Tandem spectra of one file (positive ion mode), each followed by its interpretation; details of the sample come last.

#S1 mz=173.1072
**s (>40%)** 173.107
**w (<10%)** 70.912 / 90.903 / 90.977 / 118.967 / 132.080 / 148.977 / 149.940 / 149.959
Likely inorganic or metal-containing ion. This scan alone may not settle the call. Confidence 0.78. It comes off at 8.2 min.

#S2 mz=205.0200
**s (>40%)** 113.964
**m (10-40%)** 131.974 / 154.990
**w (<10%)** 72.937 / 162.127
Likely inorganic or metal-containing ion. Confidence 0.80. It comes off at 8.3 min.

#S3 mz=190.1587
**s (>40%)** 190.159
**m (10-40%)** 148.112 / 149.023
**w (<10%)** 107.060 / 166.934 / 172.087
Tentative composition C13H20N+. Confidence 0.67. It comes off at 8.2 min.
Fragment ions: m/z 190.159 C13H20N+ precursor | m/z 148.112 C10H14N+ loss of C3H6

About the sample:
Acquired on: Q Exactive
Study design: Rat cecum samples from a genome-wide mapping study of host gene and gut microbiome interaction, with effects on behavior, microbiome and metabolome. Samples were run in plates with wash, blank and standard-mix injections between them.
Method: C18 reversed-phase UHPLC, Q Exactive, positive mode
Run type: blank
Data set: SEED - Rat Cecum
